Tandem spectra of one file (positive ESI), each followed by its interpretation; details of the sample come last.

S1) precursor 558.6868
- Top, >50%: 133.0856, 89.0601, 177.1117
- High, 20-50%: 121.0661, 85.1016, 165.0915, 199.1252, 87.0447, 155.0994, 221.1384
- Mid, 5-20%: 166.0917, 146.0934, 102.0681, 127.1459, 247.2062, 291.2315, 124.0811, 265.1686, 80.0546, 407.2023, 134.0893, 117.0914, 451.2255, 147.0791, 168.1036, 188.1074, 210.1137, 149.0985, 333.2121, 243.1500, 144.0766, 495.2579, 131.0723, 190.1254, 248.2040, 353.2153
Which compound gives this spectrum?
Low-mass fragments fit 165.0915 C10H13O2+, 144.0766 C5H10N3O2+, 117.0914 C6H13O2+, 89.0601 C4H9O2+, 87.0447 C4H7O2+, 85.1016 C6H13+. Possible markers: 89.0601 (polyethylene glycol unit). Elutes at 6.2 min.

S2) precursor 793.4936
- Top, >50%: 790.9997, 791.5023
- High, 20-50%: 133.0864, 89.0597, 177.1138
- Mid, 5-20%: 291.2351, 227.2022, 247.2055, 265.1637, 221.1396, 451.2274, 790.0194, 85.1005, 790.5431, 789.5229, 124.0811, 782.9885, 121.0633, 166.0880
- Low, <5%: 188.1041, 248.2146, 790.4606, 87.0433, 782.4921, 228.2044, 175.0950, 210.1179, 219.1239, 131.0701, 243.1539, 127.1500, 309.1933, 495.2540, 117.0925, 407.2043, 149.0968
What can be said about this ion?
Low-mass fragments fit 133.0864 C6H13O3+, 89.0597 C4H9O2+. Possible markers: 133.0864 (polyethylene glycol unit), 89.0597 (polyethylene glycol unit). Elutes at 6.2 min.

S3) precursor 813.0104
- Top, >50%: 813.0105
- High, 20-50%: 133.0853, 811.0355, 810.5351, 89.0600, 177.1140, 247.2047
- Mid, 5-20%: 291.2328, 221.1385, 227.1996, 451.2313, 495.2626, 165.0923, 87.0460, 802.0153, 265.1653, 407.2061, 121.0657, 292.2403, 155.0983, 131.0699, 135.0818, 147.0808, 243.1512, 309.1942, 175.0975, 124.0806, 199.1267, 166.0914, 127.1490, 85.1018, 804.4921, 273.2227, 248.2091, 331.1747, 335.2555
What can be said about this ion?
Low-mass fragments fit 89.0600 C4H9O2+, 85.1018 C6H13+. Possible markers: 89.0600 (polyethylene glycol unit). Elutes at 6.2 min.

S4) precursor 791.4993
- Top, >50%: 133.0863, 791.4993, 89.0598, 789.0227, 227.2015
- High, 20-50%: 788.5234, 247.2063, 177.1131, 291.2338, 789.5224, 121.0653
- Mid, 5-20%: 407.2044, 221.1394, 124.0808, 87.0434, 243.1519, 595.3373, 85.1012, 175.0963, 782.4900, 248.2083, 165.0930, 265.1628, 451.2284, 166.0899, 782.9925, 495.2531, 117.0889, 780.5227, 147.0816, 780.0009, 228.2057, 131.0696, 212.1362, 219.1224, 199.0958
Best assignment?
Low-mass fragments fit 133.0863 C6H13O3+, 121.0653 C8H9O+, 89.0598 C4H9O2+, 87.0434 C4H7O2+, 85.1012 C6H13+. Possible markers: 133.0863 (polyethylene glycol unit), 89.0598 (polyethylene glycol unit). Elutes at 6.2 min.

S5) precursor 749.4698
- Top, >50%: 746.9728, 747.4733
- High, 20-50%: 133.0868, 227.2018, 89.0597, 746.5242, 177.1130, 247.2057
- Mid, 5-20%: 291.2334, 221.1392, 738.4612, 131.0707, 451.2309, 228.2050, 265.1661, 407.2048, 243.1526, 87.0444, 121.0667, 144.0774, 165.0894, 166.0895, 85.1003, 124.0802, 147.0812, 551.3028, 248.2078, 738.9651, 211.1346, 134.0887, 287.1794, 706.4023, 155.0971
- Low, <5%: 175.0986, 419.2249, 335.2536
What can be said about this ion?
Low-mass fragments fit 131.0707 C6H11O3+, 89.0597 C4H9O2+, 87.0444 C4H7O2+. Possible markers: 89.0597 (polyethylene glycol unit). Elutes at 6.2 min.

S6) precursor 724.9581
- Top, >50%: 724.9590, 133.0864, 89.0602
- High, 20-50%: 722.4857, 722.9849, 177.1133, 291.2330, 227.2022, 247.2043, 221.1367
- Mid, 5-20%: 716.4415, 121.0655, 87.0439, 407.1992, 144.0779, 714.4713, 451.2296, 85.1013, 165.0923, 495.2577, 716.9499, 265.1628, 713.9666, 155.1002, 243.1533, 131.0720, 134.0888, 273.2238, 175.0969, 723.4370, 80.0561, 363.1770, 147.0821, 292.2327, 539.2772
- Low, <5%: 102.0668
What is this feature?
Low-mass fragments fit 133.0864 C6H13O3+, 121.0655 C8H9O+, 89.0602 C4H9O2+, 87.0439 C4H7O2+, 85.1013 C6H13+. Possible markers: 133.0864 (polyethylene glycol unit), 89.0602 (polyethylene glycol unit). Elutes at 6.2 min.

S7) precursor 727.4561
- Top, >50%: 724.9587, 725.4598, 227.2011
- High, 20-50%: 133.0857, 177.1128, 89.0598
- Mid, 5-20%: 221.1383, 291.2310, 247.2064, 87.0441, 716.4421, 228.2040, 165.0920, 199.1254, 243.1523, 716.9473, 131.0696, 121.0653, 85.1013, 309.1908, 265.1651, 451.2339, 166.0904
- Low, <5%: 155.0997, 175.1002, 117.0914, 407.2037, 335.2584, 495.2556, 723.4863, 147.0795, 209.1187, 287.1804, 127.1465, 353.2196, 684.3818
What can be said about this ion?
Low-mass fragments fit 133.0857 C6H13O3+, 121.0653 C8H9O+, 89.0598 C4H9O2+, 87.0441 C4H7O2+, 85.1013 C6H13+. Possible markers: 133.0857 (polyethylene glycol unit), 89.0598 (polyethylene glycol unit). Elutes at 6.2 min.

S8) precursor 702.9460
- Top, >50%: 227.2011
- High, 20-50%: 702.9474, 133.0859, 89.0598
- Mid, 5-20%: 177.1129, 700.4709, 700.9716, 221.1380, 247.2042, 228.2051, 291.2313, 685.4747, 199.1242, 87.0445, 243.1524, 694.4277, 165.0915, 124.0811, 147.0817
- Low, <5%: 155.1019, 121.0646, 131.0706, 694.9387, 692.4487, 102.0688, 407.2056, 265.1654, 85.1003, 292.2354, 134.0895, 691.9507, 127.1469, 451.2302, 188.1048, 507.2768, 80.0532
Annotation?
Low-mass fragments fit 165.0915 C10H13O2+, 133.0859 C6H13O3+, 89.0598 C4H9O2+, 87.0445 C4H7O2+. Possible markers: 133.0859 (polyethylene glycol unit), 89.0598 (polyethylene glycol unit). Elutes at 6.2 min.

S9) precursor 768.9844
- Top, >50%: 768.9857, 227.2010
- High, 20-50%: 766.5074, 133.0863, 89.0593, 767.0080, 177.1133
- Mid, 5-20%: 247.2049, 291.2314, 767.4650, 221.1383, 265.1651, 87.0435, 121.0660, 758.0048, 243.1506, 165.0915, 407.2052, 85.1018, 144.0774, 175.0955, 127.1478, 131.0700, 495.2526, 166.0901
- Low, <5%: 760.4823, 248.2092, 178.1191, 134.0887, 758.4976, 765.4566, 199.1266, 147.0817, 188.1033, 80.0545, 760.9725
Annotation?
Low-mass fragments fit 165.0915 C10H13O2+, 133.0863 C6H13O3+, 131.0700 C6H11O3+, 127.1478 C9H19+, 89.0593 C4H9O2+, 87.0435 C4H7O2+, 85.1018 C6H13+. Possible markers: 133.0863 (polyethylene glycol unit), 89.0593 (polyethylene glycol unit). Elutes at 6.2 min.

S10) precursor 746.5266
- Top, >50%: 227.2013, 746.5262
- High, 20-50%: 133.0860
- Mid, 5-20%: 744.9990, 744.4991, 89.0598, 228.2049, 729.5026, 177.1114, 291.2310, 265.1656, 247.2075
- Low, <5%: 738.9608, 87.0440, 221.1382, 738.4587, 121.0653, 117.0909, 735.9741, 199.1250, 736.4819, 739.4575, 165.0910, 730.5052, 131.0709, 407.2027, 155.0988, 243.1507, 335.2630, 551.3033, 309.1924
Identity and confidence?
[M+NH4]+ of C36H72O14; a weak lead is CCCCCCCCCCCC(=O)OCCOCCOCCOCCOCCOCCOCCOCCOCCOCCOCCOCCO or something close to it. Elutes at 6.2 min.
Fragment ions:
87.0440: C4H7O2+
89.0598: C4H9O2+
133.0860: C6H13O3+
177.1114: C8H17O4+
221.1382: C10H21O5+
227.2013: C14H27O2+
265.1656: C12H25O6+
291.2310: C19H31O2+
729.5026: C36H73O14+ loss of NH3
746.5262: C36H76NO14+ precursor
Candidates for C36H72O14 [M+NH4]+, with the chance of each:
CCCCCCCCCCCC(=O)OCCOCCOCCOCCOCCOCCOCCOCCOCCOCCOCCOCCO, p=69%
something else, p=31%

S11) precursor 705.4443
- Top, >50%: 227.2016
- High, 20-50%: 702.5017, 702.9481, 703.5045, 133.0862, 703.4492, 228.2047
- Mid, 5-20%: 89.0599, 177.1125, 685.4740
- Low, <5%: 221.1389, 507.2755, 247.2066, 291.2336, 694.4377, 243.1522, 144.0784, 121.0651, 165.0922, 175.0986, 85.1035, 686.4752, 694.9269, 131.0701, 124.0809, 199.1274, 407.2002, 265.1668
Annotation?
Low-mass fragments fit 133.0862 C6H13O3+, 89.0599 C4H9O2+. Possible markers: 133.0862 (polyethylene glycol unit). Elutes at 6.2 min.

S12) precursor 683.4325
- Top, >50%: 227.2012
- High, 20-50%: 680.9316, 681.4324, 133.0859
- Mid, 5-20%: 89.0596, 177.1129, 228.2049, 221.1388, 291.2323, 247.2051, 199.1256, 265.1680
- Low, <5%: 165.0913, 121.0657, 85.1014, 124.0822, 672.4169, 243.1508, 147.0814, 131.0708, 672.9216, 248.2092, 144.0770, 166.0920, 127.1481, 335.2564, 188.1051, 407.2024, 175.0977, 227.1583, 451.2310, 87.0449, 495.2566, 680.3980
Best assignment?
Best ion formula, uncertain: C35H64NaO11+. Elutes at 6.2 min.
Fragment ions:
85.1014: C6H13+
89.0596: C4H9O2+
121.0657: C8H9O+
133.0859: C6H13O3+
165.0913: C10H13O2+
177.1129: C8H17O4+
221.1388: C10H21O5+
227.2012: C14H27O2+
247.2051: C17H27O+
291.2323: C19H31O2+
Candidates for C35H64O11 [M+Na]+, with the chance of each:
CCCCCCCCCc1ccc(OCCOCCOCCOCCOCCOCCOCCOCCOCCOCCO)cc1, p=38%
something else, p=62%

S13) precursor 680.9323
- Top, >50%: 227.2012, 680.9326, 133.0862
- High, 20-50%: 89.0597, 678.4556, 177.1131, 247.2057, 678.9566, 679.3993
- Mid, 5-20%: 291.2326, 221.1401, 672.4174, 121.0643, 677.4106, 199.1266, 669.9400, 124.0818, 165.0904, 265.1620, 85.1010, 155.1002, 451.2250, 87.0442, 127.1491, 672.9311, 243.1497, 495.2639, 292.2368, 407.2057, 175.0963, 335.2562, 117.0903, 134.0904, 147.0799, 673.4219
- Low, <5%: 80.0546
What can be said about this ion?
Low-mass fragments fit 133.0862 C6H13O3+, 89.0597 C4H9O2+, 87.0442 C4H7O2+, 85.1010 C6H13+. Possible markers: 133.0862 (polyethylene glycol unit), 89.0597 (polyethylene glycol unit). Elutes at 6.2 min.

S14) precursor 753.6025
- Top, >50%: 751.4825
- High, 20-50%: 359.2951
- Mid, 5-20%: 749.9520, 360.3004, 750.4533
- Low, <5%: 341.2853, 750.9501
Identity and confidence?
Ion formula C48H81O6+; adduct and structure open. This scan alone may not settle the call. Much of the strong signal is not assigned to this ion. Elutes at 6.2 min.

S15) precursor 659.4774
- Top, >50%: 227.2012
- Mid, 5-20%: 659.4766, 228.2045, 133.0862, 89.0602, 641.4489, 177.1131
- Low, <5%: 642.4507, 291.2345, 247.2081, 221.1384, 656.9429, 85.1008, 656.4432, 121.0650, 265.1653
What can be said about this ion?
Low-mass fragments fit 133.0862 C6H13O3+, 89.0602 C4H9O2+. Elutes at 6.2 min.

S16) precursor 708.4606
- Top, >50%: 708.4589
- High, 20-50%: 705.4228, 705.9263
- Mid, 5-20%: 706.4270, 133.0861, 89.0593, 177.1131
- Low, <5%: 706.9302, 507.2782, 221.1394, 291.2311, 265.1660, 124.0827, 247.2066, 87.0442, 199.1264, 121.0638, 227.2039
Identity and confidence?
Low-mass fragments fit 133.0861 C6H13O3+, 89.0593 C4H9O2+. Possible markers: 133.0861 (polyethylene glycol unit), 89.0593 (polyethylene glycol unit). Elutes at 6.2 min.

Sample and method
Source: Homo sapiens
Mass spectrometer: maXis
Study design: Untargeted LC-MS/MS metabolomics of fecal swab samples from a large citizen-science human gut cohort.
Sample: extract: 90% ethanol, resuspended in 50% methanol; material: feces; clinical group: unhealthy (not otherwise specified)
Data set: AmericanGut3K dataset
Keywords: Fecal
